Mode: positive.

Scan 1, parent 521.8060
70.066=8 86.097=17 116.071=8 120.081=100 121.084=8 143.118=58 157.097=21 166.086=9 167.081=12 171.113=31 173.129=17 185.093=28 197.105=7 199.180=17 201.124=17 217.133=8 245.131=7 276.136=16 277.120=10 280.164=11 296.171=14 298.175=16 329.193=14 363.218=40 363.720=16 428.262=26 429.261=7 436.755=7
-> Low-mass fragments fit 173.129 C8H17N2O2+, 171.113 C8H15N2O2+, 157.097 C7H13N2O2+, 143.118 C7H15N2O+. Formula: undetermined. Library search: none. Eluted at 3.6 min.

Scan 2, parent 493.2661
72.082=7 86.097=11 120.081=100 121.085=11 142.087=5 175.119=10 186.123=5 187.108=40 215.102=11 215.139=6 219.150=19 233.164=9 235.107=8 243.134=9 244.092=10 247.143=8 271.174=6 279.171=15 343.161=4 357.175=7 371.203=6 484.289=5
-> Ion C24H37N4O7+, likely [M+H]+ of C24H36N4O7; structure open. Class: Polypeptides. A better scan would help confirm this. Eluted at 3.6 min.
Assigned peaks: 86.097 C5H12N+; 175.119 C6H15N4O2+; 186.123 C8H16N3O2+; 187.108 C8H15N2O3+; 215.102 C9H15N2O4+; 215.139 C10H19N2O3+; 219.150 C13H19N2O+; 233.164 C14H21N2O+; 235.107 C12H15N2O3+; 243.134 C11H19N2O4+; 244.092 C9H14N3O5+; 279.171 C15H23N2O3+; 343.161 C14H23N4O6+ (loss of C10H14O)

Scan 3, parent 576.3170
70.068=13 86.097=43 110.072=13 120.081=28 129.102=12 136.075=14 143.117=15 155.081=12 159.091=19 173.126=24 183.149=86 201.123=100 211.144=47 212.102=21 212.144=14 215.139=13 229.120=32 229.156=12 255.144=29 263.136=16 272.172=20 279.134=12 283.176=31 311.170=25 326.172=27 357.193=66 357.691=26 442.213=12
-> Low-mass fragments fit 159.091 C10H11N2+, 155.081 C7H11N2O2+, 86.097 C5H12N+. Formula: undetermined. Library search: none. Eluted at 3.7 min.

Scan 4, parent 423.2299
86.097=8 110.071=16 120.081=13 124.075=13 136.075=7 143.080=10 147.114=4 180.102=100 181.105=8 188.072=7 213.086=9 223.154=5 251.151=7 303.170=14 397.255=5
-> Low-mass fragments fit 110.071 C5H8N3+. Formula: undetermined. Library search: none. Eluted at 3.6 min.

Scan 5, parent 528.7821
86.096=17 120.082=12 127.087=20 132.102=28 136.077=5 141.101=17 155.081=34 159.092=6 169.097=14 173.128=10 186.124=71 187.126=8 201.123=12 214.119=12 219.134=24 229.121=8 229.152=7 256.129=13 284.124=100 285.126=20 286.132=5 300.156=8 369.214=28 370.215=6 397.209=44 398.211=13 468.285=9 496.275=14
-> Low-mass fragments fit 169.097 C8H13N2O2+, 159.092 C10H11N2+, 155.081 C7H11N2O2+, 132.102 C6H14NO2+, 86.096 C5H12N+. Formula: undetermined. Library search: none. Eluted at 3.7 min.

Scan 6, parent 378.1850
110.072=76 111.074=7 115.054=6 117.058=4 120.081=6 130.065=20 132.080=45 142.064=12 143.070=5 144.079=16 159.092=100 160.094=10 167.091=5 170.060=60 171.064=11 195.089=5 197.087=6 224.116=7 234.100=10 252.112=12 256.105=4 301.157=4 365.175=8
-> Ranked ion formulas (unconfirmed): C19H28N3O3S+ (73% of fragment height). If right, neutral C19H27N3O3S, [M+H]+. Under C19H28N3O3S+: fragment formulas: 170.060 C11H8NO+, 159.092 C10H11N2+, 132.080 C9H10N+, 130.065 C9H8N+, 115.054 C9H7+, 110.072 C5H8N3+. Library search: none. Eluted at 3.7 min.

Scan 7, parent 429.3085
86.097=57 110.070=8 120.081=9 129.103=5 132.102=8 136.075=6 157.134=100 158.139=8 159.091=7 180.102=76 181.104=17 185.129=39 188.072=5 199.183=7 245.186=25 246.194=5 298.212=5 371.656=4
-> Ion C21H41N4O5+, likely [M+H]+ of C21H40N4O5; structure open. A better scan would help confirm this. Eluted at 3.7 min.
Assigned peaks: 86.097 C5H12N+; 110.070 C5H8N3+; 132.102 C6H14NO2+; 136.075 C8H10NO+; 157.134 C8H17N2O+; 159.091 C10H11N2+; 180.102 C10H14NO2+; 185.129 C9H17N2O2+; 245.186 C12H25N2O3+ (loss of C9H16N2O2); 298.212 C15H28N3O3+ (loss of C6H13NO2)

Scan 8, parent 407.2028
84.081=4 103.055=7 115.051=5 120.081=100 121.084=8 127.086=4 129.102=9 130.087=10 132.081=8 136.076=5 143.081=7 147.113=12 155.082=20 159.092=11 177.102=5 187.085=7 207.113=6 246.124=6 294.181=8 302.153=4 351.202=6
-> Low-mass fragments fit 159.092 C10H11N2+, 155.082 C7H11N2O2+, 147.113 C6H15N2O2+, 143.081 C6H11N2O2+, 132.081 C9H10N+, 129.102 C6H13N2O+. Formula: undetermined. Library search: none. Eluted at 3.5 min.

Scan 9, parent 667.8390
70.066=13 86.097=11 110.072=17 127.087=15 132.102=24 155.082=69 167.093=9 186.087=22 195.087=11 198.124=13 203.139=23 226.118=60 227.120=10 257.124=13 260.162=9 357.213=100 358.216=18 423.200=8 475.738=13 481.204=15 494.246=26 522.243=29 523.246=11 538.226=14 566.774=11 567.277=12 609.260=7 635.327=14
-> Low-mass fragments fit 167.093 C7H11N4O+, 155.082 C7H11N2O2+, 132.102 C6H14NO2+, 127.087 C6H11N2O+, 110.072 C5H8N3+, 86.097 C5H12N+. Formula: undetermined. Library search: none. Eluted at 3.5 min.

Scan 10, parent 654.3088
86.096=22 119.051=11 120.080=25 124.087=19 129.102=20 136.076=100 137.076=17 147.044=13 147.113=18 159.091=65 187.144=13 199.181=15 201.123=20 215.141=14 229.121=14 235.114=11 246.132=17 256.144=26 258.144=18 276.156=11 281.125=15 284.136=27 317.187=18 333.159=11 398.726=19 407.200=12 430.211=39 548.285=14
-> Ion formula probably C28H52N3O10S2+. Another ion of the same compound would help confirm this. Eluted at 3.6 min.
Assigned peaks: 86.096 C5H12N+; 124.087 C6H10N3+; 129.102 C6H13N2O+; 136.076 C8H10NO+; 147.044 C9H7O2+; 147.113 C6H15N2O2+; 159.091 C10H11N2+; 187.144 C9H19N2O2+; 199.181 C11H23N2O+; 201.123 C9H17N2O3+; 215.141 C13H17N3+•; 229.121 C13H15N3O+•; 256.144 C15H18N3O+; 258.144 C11H20N3O4+; 281.125 C14H19NO5+•; 284.136 C13H20N2O5+•; 333.159 C21H21N2O2+; 430.211 C17H36NO9S+; 548.285 C27H48O7S2+•

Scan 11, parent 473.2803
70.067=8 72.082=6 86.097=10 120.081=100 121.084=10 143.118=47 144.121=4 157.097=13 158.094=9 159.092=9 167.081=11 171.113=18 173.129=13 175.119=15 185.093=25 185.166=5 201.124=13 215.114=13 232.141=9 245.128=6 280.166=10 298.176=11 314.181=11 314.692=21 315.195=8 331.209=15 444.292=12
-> Ion C22H41N4O5S+, likely [M+H]+ of C22H40N4O5S; structure open. A better scan would help confirm this. Eluted at 3.5 min.
Assigned peaks: 72.082 C4H10N+; 86.097 C5H12N+; 143.118 C7H15N2O+; 157.097 C7H13N2O2+; 159.092 C10H11N2+; 167.081 C8H11N2O2+; 171.113 C8H15N2O2+; 173.129 C8H17N2O2+; 175.119 C6H15N4O2+; 185.093 C8H13N2O3+; 201.124 C9H17N2O3+; 215.114 C8H15N4O3+; 245.128 C14H17N2O2+; 280.166 C14H22N3O3+ (loss of C8H19NO2S); 298.176 C14H24N3O4+ (loss of C8H17NOS); 314.181 C19H26N2S+•; 315.195 C20H27O3+ (loss of C2H14N4O2S)

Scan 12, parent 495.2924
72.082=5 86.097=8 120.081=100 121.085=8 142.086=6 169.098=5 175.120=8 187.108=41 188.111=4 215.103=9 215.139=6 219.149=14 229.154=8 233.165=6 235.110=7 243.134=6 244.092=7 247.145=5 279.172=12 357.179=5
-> Low-mass fragments fit 142.086 C7H12NO2+, 86.097 C5H12N+. Formula: undetermined. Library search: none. Eluted at 3.6 min.

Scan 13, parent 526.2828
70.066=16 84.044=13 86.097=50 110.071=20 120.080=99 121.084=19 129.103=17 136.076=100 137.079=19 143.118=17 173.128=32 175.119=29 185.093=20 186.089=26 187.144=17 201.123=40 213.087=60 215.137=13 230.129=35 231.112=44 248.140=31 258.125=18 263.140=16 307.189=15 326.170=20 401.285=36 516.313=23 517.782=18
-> Low-mass fragments fit 173.128 C8H17N2O2+, 143.118 C7H15N2O+, 136.076 C8H10NO+, 129.103 C6H13N2O+, 110.071 C5H8N3+, 86.097 C5H12N+. Formula: undetermined. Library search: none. Eluted at 3.6 min.

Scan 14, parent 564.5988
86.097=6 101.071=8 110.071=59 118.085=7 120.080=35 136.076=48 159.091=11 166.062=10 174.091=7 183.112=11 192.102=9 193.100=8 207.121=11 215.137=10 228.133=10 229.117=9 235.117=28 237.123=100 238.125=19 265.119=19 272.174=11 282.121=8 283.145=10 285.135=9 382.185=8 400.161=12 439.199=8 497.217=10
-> Low-mass fragments fit 136.076 C8H10NO+, 110.071 C5H8N3+, 101.071 C4H9N2O+. Formula: undetermined. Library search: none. Eluted at 3.6 min.

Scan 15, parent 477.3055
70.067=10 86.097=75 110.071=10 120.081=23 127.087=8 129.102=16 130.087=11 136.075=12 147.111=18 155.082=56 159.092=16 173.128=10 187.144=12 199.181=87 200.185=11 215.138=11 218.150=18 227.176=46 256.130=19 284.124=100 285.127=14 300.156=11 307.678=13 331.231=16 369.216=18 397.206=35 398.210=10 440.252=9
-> Ion formula probably C23H42N4NaO5+. Another ion of the same compound would help confirm this. Eluted at 3.6 min.
Assigned peaks: 86.097 C5H12N+; 110.071 C5H8N3+; 127.087 C6H11N2O+; 129.102 C6H13N2O+; 130.087 C6H12NO2+; 136.075 C8H10NO+; 155.082 C7H11N2O2+; 159.092 C10H11N2+; 173.128 C8H17N2O2+; 187.144 C9H19N2O2+; 199.181 C11H23N2O+; 215.138 C10H19N2O3+; 218.150 C9H20N3O3+; 256.130 C11H18N3O4+; 284.124 C12H18N3O5+ (loss of C11H24NNa); 331.231 C13H32N4NaO4+ (loss of C10H10O)

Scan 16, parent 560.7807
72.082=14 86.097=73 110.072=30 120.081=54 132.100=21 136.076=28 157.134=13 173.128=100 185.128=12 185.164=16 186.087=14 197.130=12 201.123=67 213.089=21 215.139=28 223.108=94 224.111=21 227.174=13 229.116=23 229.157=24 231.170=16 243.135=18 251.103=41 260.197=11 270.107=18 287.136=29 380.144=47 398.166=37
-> Low-mass fragments fit 173.128 C8H17N2O2+, 136.076 C8H10NO+, 110.072 C5H8N3+, 86.097 C5H12N+. Formula: undetermined. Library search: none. Eluted at 3.7 min.

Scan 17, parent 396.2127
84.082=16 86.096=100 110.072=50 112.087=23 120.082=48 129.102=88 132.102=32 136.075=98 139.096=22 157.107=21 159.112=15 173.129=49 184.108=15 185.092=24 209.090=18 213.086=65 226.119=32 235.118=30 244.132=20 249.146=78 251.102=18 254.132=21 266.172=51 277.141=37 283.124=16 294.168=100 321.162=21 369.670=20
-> Ion formula probably C19H30N3O6+. Eluted at 3.5 min.
Assigned peaks: 86.096 C5H12N+; 112.087 C5H10N3+; 129.102 C6H13N2O+; 132.102 C6H14NO2+; 136.075 C8H10NO+; 159.112 C7H15N2O2+; 173.129 C8H17N2O2+; 184.108 C8H14N3O2+; 185.092 C8H13N2O3+; 213.086 C9H13N2O4+ (loss of C10H17NO2); 226.119 C10H16N3O3+ (loss of C9H14O3); 235.118 C10H19O6+ (loss of C9H11N3); 249.146 C13H19N3O2+•; 251.102 C12H15N2O4+ (loss of C7H15NO2); 266.172 C10H24N3O5+ (loss of C9H6O)

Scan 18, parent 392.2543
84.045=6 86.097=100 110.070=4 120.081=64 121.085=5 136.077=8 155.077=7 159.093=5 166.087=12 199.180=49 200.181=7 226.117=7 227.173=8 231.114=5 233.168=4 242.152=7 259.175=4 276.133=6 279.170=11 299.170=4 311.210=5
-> [M+H]+ of C21H33N3O4; a weak lead is Leu-Ile-Phe, CCC(C)C(NC(=O)C(N)CC(C)C)C(=O)NC(Cc1ccccc1)C(=O)O or something close to it. Class: Polypeptides. Eluted at 3.7 min.
Assigned peaks: 84.045 C4H6NO+; 86.097 C5H12N+; 110.070 C5H8N3+; 136.077 C8H10NO+; 159.093 C10H11N2+; 166.087 C9H12NO2+; 199.180 C11H23N2O+ (loss of C10H11NO3); 276.133 C14H18N3O3+ (loss of C7H16O); 279.170 C15H23N2O3+ (loss of C6H11NO)
Structure candidates for C21H33N3O4 [M+H]+, most likely first: Leu-Leu-Phe, CC(C)CC(N)C(=O)NC(CC(C)C)C(=O)NC(Cc1ccccc1)C(=O)O: 14%; Ile-Leu-Phe, CCC(C)C(N)C(=O)NC(CC(C)C)C(=O)NC(Cc1ccccc1)C(=O)O: 5%; Ile-Ile-Phe, CCC(C)C(N)C(=O)NC(C(=O)NC(Cc1ccccc1)C(=O)O)C(C)CC: 4%; Leu-Ile-Phe, CCC(C)C(NC(=O)C(N)CC(C)C)C(=O)NC(Cc1ccccc1)C(=O)O: 3%; none of these: 74%

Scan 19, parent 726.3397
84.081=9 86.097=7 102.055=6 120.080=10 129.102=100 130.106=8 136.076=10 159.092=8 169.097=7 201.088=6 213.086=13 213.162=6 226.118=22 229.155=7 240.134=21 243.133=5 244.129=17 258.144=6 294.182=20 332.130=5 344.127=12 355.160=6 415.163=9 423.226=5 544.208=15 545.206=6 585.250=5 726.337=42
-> Low-mass fragments fit 169.097 C8H13N2O2+, 159.092 C10H11N2+, 136.076 C8H10NO+, 129.102 C6H13N2O+, 102.055 C4H8NO2+, 84.081 C5H10N+. Formula: undetermined. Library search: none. Eluted at 3.5 min.

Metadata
Organism or sample type: Mus musculus
Instrument: impact
Study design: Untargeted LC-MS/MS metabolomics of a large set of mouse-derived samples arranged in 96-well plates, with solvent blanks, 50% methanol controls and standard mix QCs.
Method: C18 RP-UHPLC, Bruker Maxis Impact, positive mode LC-MS/MS
